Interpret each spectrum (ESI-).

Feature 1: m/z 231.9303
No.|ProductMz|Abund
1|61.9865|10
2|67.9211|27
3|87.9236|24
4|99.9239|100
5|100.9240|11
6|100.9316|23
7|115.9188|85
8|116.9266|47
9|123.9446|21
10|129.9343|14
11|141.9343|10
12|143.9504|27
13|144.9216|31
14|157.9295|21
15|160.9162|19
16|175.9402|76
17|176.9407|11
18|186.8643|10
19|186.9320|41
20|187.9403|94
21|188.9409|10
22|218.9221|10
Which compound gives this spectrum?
Likely inorganic or metal-containing ion. Estimated probability 0.80. tR 218 s. Collision energy 30.

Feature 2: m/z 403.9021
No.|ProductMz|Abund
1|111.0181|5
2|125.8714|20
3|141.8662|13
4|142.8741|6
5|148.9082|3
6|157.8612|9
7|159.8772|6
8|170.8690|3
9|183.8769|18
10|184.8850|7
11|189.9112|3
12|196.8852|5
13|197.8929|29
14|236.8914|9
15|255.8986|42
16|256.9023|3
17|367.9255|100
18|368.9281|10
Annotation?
Likely inorganic or metal-containing ion. Estimated probability 0.80. tR 218 s. Collision energy 30.

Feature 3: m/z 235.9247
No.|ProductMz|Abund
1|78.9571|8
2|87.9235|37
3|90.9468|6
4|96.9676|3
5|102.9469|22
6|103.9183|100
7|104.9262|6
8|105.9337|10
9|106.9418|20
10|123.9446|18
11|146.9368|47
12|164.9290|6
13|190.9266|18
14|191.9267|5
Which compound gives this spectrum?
Likely inorganic or metal-containing ion. Estimated probability 0.80. tR 219 s. Collision energy 30.

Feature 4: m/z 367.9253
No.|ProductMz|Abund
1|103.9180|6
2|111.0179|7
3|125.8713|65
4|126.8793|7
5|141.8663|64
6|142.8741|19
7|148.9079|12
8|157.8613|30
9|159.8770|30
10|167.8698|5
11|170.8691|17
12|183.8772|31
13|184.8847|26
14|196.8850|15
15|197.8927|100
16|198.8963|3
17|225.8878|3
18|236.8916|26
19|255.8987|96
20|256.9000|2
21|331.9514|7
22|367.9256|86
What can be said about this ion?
Likely inorganic or metal-containing ion. Estimated probability 0.80. tR 220 s. Collision energy 30.

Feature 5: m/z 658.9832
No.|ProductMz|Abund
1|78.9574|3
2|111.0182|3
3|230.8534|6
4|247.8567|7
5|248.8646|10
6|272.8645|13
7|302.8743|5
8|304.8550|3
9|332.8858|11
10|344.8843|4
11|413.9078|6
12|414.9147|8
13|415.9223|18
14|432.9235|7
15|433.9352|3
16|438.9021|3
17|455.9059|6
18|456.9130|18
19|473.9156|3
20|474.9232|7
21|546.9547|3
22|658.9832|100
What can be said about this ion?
Likely inorganic or metal-containing ion. Estimated probability 0.80. tR 220 s. Collision energy 30.

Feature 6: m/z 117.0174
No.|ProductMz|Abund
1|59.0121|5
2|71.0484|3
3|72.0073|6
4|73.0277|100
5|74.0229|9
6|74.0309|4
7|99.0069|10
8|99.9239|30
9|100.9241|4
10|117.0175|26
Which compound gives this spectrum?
Losses from the precursor: CO2 to 73.0277. The spectrum may be mixed. tR 221 s. Collision energy 30.

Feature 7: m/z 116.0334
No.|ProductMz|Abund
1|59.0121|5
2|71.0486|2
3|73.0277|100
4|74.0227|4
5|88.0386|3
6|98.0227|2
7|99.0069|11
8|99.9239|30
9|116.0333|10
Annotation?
Losses from the precursor: NH3 to 99.0069, HNCO to 73.0277. tR 221 s. Collision energy 30.

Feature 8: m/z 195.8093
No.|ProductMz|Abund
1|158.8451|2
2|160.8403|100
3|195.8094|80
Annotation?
Likely inorganic or metal-containing ion. Estimated probability 0.80. tR 221 s. Collision energy 30.

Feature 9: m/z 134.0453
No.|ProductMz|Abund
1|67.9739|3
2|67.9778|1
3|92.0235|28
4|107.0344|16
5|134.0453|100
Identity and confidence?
Best ion formula, uncertain: C4H8NO4-. tR 222 s. Collision energy 30.

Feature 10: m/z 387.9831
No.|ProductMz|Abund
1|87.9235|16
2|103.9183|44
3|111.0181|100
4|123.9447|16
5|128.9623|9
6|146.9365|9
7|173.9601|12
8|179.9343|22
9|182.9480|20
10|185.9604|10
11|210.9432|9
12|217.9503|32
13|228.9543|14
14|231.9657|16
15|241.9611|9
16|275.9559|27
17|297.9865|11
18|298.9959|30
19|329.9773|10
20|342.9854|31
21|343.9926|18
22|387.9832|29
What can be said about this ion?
Likely inorganic or metal-containing ion. Estimated probability 0.80. tR 222 s. Collision energy 30.

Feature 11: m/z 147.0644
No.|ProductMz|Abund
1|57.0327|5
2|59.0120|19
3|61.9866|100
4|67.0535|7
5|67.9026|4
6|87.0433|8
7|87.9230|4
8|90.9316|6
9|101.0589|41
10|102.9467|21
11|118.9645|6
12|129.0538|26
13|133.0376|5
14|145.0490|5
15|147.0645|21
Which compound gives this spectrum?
Losses from the precursor: H2O to 129.0538, CH2O2 to 101.0589. tR 222 s. Collision energy 30.

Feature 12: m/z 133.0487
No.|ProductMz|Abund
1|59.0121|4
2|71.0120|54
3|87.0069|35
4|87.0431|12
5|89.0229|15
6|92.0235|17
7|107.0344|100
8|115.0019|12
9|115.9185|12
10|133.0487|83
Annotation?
Losses from the precursor: CH2O2 to 87.0431, C2H6O to 87.0069. tR 222 s. Collision energy 30.

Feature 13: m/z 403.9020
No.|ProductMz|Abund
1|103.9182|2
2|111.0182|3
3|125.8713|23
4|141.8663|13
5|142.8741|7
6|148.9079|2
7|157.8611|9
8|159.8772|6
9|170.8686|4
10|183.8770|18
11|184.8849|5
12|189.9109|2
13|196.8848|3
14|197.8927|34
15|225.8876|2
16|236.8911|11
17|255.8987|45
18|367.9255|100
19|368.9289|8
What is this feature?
Likely inorganic or metal-containing ion. Estimated probability 0.80. tR 224 s. Collision energy 30.

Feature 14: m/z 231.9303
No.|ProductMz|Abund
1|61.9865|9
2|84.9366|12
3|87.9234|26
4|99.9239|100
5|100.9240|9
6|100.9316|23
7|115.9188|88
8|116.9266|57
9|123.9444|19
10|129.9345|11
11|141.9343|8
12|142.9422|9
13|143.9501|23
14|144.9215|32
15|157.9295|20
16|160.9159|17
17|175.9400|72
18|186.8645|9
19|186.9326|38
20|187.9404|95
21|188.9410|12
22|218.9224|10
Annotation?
Likely inorganic or metal-containing ion. Estimated probability 0.80. tR 224 s. Collision energy 30.

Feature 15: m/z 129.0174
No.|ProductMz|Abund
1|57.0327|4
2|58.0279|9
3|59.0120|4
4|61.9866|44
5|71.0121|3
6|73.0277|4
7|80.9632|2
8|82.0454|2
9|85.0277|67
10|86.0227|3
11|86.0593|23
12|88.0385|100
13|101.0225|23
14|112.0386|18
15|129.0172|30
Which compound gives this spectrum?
Losses from the precursor: CO2 to 85.0277. The spectrum may be mixed. tR 224 s. Collision energy 30.

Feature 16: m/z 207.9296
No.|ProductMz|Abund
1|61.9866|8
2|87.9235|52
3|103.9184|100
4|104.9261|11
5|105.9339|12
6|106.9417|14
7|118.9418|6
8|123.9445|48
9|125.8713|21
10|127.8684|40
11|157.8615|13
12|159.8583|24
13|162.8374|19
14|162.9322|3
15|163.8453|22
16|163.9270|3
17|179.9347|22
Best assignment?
Likely inorganic or metal-containing ion. Estimated probability 0.80. tR 225 s. Collision energy 30.

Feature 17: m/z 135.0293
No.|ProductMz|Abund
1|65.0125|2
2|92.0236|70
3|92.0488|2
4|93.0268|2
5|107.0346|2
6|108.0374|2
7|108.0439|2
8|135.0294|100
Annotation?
Best ion formula, uncertain: C4H7O5-. A better scan would help confirm this. tR 225 s. Collision energy 30.

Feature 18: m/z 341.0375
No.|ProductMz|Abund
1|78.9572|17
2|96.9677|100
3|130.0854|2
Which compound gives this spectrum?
Likely formula C9H15N2O10P ([M-H]-, ion C9H14N2O10P-). Some main peaks are unassigned, so the spectrum may be mixed. tR 225 s. Collision energy 30.

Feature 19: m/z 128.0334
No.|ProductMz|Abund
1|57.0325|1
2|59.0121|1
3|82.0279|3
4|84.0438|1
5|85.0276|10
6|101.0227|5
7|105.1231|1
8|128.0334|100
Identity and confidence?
Losses from the precursor: HCN to 101.0227, HNCO to 85.0276, CH2O2 to 82.0279. tR 225 s. Collision energy 30.

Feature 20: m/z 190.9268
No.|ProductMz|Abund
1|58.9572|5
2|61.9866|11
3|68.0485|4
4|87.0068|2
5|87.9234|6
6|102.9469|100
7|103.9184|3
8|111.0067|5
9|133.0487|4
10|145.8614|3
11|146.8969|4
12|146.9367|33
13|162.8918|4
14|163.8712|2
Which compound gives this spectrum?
Likely inorganic or metal-containing ion. Estimated probability 0.80. tR 226 s. Collision energy 30.

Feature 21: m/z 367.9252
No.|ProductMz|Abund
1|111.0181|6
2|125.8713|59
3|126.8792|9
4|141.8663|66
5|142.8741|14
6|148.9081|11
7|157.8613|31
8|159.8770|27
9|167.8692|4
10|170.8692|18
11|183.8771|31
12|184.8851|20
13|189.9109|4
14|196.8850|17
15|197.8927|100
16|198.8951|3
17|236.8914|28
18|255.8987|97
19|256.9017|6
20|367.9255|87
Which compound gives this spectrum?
Likely inorganic or metal-containing ion. Estimated probability 0.80. tR 226 s. Collision energy 30.

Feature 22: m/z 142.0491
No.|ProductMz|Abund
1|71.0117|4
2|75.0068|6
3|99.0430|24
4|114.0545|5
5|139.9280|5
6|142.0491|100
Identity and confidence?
Losses from the precursor: CO to 114.0545, HNCO to 99.0430. tR 226 s. Collision energy 30.

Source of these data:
Source: Homo sapiens
Strain: RKO
Treatment: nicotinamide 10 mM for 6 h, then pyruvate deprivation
Method: negative mode, HSS T3 reversed phase
Time: 72 h pyruvate deprivation
Genotype: wild type (negative control shRNA)
Material: colorectal cancer cells
Study: SIRT3 induces cell senescence via regulating deacetylation of SLC25A13 in colorectal cancer
